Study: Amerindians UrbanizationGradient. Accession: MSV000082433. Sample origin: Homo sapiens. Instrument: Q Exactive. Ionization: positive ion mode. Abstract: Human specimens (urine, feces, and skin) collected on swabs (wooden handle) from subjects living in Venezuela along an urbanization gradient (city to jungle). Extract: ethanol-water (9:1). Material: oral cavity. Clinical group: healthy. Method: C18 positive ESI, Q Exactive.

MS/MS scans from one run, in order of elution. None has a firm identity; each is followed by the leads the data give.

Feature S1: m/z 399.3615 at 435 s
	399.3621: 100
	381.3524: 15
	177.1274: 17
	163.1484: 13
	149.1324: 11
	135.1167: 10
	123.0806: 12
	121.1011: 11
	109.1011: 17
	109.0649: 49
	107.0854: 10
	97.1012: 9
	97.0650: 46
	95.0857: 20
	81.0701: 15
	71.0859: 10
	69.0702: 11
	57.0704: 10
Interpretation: Tentatively campest-4-en-3-one, CC(C)C(C)CCC(C)C1CCC2C3CCC4=CC(=O)CCC4(C)C3CCC12C (C28H46O, [M+H]+).
Possible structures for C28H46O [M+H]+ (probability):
- campest-4-en-3-one, CC(C)C(C)CCC(C)C1CCC2C3CCC4=CC(=O)CCC4(C)C3CCC12C, p=0.67
- CCC(C)CCCC(C)C1CCC2C3CCC4=CC(=O)CCC4(C)C3CCC12C, p=0.03
- something else, p=0.30
Peak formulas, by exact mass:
- m/z 57.0704 C4H9+
- m/z 69.0702 C5H9+
- m/z 71.0859 C5H11+
- m/z 81.0701 C6H9+
- m/z 95.0857 C7H11+
- m/z 97.0650 C6H9O+
- m/z 97.1012 C7H13+
- m/z 107.0854 C8H11+
- m/z 109.0649 C7H9O+
- m/z 109.1011 C8H13+
- m/z 123.0806 C8H11O+
- m/z 149.1324 C11H17+
- m/z 163.1484 C12H19+
- m/z 177.1274 C12H17O+
- m/z 381.3524 C28H45+
- m/z 399.3621 precursor

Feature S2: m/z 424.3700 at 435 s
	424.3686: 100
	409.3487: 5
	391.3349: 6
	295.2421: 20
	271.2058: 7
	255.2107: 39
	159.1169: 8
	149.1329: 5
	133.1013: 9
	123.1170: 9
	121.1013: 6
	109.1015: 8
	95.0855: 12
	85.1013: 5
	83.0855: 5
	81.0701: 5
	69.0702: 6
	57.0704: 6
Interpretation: Fragments with one fitting formula: 159.1169 C12H15+, 149.1329 C11H17+, 123.1170 C9H15+, 109.1015 C8H13+, 95.0855 C7H11+, 85.1013 C6H13+, 83.0855 C6H11+, 81.0701 C6H9+, 69.0702 C5H9+, 57.0704 C4H9+.

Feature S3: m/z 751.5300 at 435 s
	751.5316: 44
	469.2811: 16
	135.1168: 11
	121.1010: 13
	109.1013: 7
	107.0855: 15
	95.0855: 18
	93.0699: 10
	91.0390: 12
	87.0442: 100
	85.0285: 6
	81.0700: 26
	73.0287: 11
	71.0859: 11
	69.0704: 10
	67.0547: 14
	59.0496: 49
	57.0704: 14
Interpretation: Fragments with one fitting formula: 109.1013 C8H13+, 107.0855 C8H11+, 95.0855 C7H11+, 93.0699 C7H9+, 91.0390 C3H7O3+, 87.0442 C4H7O2+, 85.0285 C4H5O2+, 81.0700 C6H9+, 73.0287 C3H5O2+, 71.0859 C5H11+, 69.0704 C5H9+, 67.0547 C5H7+, 59.0496 C3H7O+, 57.0704 C4H9+. Ranked ion formulas (unconfirmed): C50H71O5+, score 0.35; C43H76O8P+, score 0.15.

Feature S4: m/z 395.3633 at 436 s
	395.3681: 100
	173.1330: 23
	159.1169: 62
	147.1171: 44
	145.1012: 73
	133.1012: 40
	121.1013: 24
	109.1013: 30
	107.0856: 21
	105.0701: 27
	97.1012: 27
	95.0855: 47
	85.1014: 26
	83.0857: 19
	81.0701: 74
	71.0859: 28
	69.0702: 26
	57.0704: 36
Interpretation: Fragments with one fitting formula: 173.1330 C13H17+, 159.1169 C12H15+, 147.1171 C11H15+, 145.1012 C11H13+, 109.1013 C8H13+, 107.0856 C8H11+, 105.0701 C8H9+, 97.1012 C7H13+, 95.0855 C7H11+, 85.1014 C6H13+, 83.0857 C6H11+, 81.0701 C6H9+, 71.0859 C5H11+, 69.0702 C5H9+, 57.0704 C4H9+.

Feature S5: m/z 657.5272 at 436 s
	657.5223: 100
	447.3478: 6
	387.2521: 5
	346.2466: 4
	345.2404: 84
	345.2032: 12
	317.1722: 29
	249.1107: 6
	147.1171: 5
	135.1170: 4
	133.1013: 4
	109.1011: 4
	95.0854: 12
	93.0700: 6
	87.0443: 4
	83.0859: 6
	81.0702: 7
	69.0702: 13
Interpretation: Fragments with one fitting formula: 147.1171 C11H15+, 95.0854 C7H11+, 93.0700 C7H9+, 83.0859 C6H11+, 81.0702 C6H9+, 69.0702 C5H9+.

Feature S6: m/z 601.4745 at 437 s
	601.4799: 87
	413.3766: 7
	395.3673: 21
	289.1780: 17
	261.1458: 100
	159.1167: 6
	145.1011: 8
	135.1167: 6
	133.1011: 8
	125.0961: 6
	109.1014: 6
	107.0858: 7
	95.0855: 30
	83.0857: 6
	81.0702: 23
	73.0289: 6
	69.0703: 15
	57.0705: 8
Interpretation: Fragments with one fitting formula: 159.1167 C12H15+, 145.1011 C11H13+, 109.1014 C8H13+, 107.0858 C8H11+, 95.0855 C7H11+, 83.0857 C6H11+, 81.0702 C6H9+, 73.0289 C3H5O2+, 69.0703 C5H9+, 57.0705 C4H9+.

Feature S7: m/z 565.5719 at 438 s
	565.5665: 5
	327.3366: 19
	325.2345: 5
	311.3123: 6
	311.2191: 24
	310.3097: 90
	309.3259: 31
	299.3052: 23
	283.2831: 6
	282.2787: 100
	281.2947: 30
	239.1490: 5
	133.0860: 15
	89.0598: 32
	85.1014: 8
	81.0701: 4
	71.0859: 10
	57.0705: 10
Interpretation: Fragments with one fitting formula: 89.0598 C4H9O2+, 85.1014 C6H13+, 71.0859 C5H11+, 57.0705 C4H9+.

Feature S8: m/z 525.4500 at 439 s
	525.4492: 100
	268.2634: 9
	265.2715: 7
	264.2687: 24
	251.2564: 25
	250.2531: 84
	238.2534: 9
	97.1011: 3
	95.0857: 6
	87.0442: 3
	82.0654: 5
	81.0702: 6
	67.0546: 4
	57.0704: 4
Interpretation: Tentative composition C30H62NaO5+. This ion alone may not settle the call. Much of the strong signal is not assigned to this ion.

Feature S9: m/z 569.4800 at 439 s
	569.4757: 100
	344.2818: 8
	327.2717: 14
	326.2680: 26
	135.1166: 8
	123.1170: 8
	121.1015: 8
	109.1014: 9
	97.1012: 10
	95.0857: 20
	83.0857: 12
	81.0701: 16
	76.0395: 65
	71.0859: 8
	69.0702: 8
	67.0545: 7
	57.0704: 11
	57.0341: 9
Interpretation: Fragments with one fitting formula: 123.1170 C9H15+, 109.1014 C8H13+, 97.1012 C7H13+, 95.0857 C7H11+, 83.0857 C6H11+, 81.0701 C6H9+, 76.0395 C2H6NO2+, 71.0859 C5H11+, 69.0702 C5H9+, 67.0545 C5H7+, 57.0704 C4H9+, 57.0341 C3H5O+.

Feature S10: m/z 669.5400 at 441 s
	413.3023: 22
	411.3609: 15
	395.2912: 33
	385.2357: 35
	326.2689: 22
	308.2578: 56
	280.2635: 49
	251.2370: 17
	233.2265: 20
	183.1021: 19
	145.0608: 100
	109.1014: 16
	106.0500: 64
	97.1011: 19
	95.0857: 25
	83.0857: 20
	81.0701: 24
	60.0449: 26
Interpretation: C38H73N2O7+; most likely C38H72N2O7 as [M+H]+. No structure assigned. Class: Carboxylic acids and derivatives.
Possible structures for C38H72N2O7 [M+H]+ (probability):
- CC(C)CCCCCCCCCCCCC(=O)OC(CCCCCCCCCCCC(C)C)CC(=O)NCC(=O)NC(CO)C(=O)O (in silico), p=0.07
- CCCCCCCCCCCCCCC(=O)OC(CCCCCCCCC)CCCCCCCC(=O)NCC(=O)NC(CO)C(=O)O, p=0.03
- CC(C)CCCCCCCCCCCCC(CC(=O)NCC(=O)NC(CO)C(=O)O)OC(=O)CCCCCCCCCCCC(C)C (in silico), p=0.03
- something else, p=0.87
Peak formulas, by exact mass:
- m/z 60.0449 C2H6NO+
- m/z 81.0701 C6H9+
- m/z 83.0857 C6H11+
- m/z 95.0857 C7H11+
- m/z 97.1011 C7H13+
- m/z 106.0500 C3H8NO3+
- m/z 109.1014 C8H13+
- m/z 145.0608 C5H9N2O3+
- m/z 183.1021 C10H15O3+
- m/z 233.2265 C17H29+
- m/z 251.2370 C17H31O+
- m/z 280.2635 C18H34NO+
- m/z 308.2578 C19H34NO2+
- m/z 326.2689 C19H36NO3+
- m/z 385.2357 C19H33N2O6+
- m/z 395.2912 C22H39N2O4+
- m/z 413.3023 C22H41N2O5+

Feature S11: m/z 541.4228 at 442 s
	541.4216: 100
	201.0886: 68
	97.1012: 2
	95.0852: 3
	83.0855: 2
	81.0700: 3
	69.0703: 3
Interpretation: Tentative composition C33H58NaO4+. This ion alone may not settle the call.
Peak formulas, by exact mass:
- m/z 81.0700 C6H9+
- m/z 201.0886 C11H14NaO2+
- m/z 541.4216 precursor

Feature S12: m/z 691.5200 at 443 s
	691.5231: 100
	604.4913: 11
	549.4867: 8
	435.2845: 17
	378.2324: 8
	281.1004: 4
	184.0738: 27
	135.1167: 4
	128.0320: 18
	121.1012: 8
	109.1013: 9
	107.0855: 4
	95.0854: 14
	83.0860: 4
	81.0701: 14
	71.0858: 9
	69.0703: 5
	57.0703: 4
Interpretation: Fragments with one fitting formula: 109.1013 C8H13+, 107.0855 C8H11+, 95.0854 C7H11+, 83.0860 C6H11+, 81.0701 C6H9+, 71.0858 C5H11+, 69.0703 C5H9+, 57.0703 C4H9+.

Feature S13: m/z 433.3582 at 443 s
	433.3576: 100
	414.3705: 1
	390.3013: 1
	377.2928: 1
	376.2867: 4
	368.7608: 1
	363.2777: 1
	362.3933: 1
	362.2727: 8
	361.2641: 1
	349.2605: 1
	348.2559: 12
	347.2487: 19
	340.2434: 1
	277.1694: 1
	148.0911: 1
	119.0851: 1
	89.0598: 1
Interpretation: Tentative composition C30H45N2+.
Possible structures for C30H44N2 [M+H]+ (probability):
- 1,2,3-trihexylphenazine, CCCCCCc1cc2nc3ccccc3nc2c(CCCCCC)c1CCCCCC, p=0.04
- 2,3,4-trihexyl-1,10-phenanthroline, CCCCCCc1nc2c(ccc3cccnc32)c(CCCCCC)c1CCCCCC, p=0.03
- 2,3,4,7,8,9-hexapropyl-1,10-phenanthroline, CCCc1nc2c(ccc3c(CCC)c(CCC)c(CCC)nc32)c(CCC)c1CCC, p=0.03
- something else, p=0.90
Peak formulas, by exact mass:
- m/z 119.0851 C9H11+
- m/z 277.1694 C19H21N2+
- m/z 347.2487 C24H31N2+
- m/z 348.2559 C24H32N2+•
- m/z 361.2641 C25H33N2+
- m/z 362.2727 C25H34N2+•
- m/z 376.2867 C26H36N2+•
- m/z 433.3576 precursor

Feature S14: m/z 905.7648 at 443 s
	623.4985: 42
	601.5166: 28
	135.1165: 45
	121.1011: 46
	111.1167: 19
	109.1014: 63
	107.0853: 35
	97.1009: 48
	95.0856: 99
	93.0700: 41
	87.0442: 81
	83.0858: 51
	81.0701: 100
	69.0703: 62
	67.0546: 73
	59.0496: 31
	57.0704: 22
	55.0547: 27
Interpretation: Fragments with one fitting formula: 111.1167 C8H15+, 109.1014 C8H13+, 107.0853 C8H11+, 97.1009 C7H13+, 95.0856 C7H11+, 93.0700 C7H9+, 87.0442 C4H7O2+, 83.0858 C6H11+, 81.0701 C6H9+, 69.0703 C5H9+, 67.0546 C5H7+, 59.0496 C3H7O+, 57.0704 C4H9+, 55.0547 C4H7+.

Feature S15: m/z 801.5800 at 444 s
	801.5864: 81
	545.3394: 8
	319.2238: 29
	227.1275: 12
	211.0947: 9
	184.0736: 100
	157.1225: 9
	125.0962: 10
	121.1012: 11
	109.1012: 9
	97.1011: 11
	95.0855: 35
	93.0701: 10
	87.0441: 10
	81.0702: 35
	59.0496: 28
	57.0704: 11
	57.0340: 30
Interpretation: Fragments with one fitting formula: 157.1225 C9H17O2+, 109.1012 C8H13+, 97.1011 C7H13+, 95.0855 C7H11+, 93.0701 C7H9+, 87.0441 C4H7O2+, 81.0702 C6H9+, 59.0496 C3H7O+, 57.0704 C4H9+, 57.0340 C3H5O+.

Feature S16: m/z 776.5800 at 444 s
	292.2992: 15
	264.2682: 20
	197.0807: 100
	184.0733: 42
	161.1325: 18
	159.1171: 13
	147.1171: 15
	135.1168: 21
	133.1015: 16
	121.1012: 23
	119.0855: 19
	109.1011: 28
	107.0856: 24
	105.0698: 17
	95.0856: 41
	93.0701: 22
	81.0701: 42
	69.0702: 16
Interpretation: Fragments with one fitting formula: 161.1325 C12H17+, 159.1171 C12H15+, 147.1171 C11H15+, 119.0855 C9H11+, 109.1011 C8H13+, 107.0856 C8H11+, 105.0698 C8H9+, 95.0856 C7H11+, 93.0701 C7H9+, 81.0701 C6H9+, 69.0702 C5H9+.

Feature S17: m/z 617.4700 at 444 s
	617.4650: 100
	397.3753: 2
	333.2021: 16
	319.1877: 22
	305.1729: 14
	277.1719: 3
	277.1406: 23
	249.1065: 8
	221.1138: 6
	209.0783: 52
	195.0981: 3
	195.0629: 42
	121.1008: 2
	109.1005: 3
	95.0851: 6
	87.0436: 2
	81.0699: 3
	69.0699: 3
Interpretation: Fragments with one fitting formula: 109.1005 C8H13+, 95.0851 C7H11+, 81.0699 C6H9+.

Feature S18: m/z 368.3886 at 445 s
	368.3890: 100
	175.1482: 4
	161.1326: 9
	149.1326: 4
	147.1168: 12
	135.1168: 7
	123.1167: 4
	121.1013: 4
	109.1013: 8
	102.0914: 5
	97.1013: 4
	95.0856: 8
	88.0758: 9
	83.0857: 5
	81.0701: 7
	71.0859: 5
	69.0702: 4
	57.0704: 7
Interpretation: The ion is C24H50NO+. Class: Fatty Acyls. A better scan would help confirm this.
Peak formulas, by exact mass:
- m/z 57.0704 C4H9+
- m/z 69.0702 C5H9+
- m/z 71.0859 C5H11+
- m/z 81.0701 C6H9+
- m/z 83.0857 C6H11+
- m/z 88.0758 C4H10NO+
- m/z 95.0856 C7H11+
- m/z 97.1013 C7H13+
- m/z 102.0914 C5H12NO+
- m/z 109.1013 C8H13+
- m/z 123.1167 C9H15+
- m/z 149.1326 C11H17+
- m/z 368.3890 precursor

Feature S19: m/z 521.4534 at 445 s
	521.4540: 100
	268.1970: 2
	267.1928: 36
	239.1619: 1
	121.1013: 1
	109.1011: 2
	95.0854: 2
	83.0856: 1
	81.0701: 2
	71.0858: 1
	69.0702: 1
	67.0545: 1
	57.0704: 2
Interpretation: Fragments with one fitting formula: 95.0854 C7H11+, 81.0701 C6H9+. Ranked ion formulas (unconfirmed): C31H62NaO4+, score 0.23.

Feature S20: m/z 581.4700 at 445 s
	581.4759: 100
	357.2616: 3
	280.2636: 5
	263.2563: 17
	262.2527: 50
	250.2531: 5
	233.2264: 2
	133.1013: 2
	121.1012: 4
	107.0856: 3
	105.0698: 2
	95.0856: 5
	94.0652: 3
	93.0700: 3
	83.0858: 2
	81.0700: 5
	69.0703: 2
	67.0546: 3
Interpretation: Fragments with one fitting formula: 107.0856 C8H11+, 95.0856 C7H11+, 94.0652 C6H8N+, 93.0700 C7H9+, 81.0700 C6H9+, 67.0546 C5H7+.

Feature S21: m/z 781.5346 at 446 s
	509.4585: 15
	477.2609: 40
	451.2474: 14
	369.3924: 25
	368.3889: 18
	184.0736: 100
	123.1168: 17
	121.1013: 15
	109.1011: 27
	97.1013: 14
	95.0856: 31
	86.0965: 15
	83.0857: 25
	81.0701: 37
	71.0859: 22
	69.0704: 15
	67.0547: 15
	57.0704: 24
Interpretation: Fragments with one fitting formula: 123.1168 C9H15+, 109.1011 C8H13+, 97.1013 C7H13+, 95.0856 C7H11+, 86.0965 C5H12N+, 83.0857 C6H11+, 81.0701 C6H9+, 71.0859 C5H11+, 69.0704 C5H9+, 67.0547 C5H7+, 57.0704 C4H9+.

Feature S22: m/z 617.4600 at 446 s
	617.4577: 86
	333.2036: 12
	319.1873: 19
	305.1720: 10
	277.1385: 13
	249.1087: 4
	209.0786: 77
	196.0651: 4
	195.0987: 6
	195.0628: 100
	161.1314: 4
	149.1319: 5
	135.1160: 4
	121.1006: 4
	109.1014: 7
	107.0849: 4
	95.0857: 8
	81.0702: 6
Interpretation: Fragments with one fitting formula: 109.1014 C8H13+, 95.0857 C7H11+, 81.0702 C6H9+.

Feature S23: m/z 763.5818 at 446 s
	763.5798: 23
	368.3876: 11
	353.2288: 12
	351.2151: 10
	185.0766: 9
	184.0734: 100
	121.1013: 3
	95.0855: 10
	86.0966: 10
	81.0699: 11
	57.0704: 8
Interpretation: Fragments with one fitting formula: 95.0855 C7H11+, 86.0966 C5H12N+, 81.0699 C6H9+, 57.0704 C4H9+.

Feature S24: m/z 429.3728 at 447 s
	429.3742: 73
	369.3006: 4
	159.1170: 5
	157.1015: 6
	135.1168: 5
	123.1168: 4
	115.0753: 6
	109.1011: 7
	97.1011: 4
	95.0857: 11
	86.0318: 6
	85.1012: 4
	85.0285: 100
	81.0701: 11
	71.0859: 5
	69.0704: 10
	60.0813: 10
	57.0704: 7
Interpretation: Tentative composition C29H49O2+. A better scan would help confirm this.
Peak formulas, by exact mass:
- m/z 57.0704 C4H9+
- m/z 69.0704 C5H9+
- m/z 71.0859 C5H11+
- m/z 81.0701 C6H9+
- m/z 85.0285 C4H5O2+
- m/z 85.1012 C6H13+
- m/z 95.0857 C7H11+
- m/z 97.1011 C7H13+
- m/z 109.1011 C8H13+
- m/z 115.0753 C6H11O2+
- m/z 123.1168 C9H15+
- m/z 157.1015 C12H13+
- m/z 159.1170 C12H15+
- m/z 429.3742 precursor

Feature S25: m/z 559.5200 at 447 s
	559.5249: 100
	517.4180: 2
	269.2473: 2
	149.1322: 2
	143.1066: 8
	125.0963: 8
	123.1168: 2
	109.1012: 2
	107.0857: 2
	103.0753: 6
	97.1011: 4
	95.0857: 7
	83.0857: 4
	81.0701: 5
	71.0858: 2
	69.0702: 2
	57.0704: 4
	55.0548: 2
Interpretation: Fragments with one fitting formula: 149.1322 C11H17+, 125.0963 C8H13O+, 123.1168 C9H15+, 109.1012 C8H13+, 107.0857 C8H11+, 97.1011 C7H13+, 95.0857 C7H11+, 83.0857 C6H11+, 81.0701 C6H9+, 71.0858 C5H11+, 69.0702 C5H9+, 57.0704 C4H9+, 55.0548 C4H7+. Ranked ion formulas (unconfirmed): C36H67N2O2+, score 0.46.
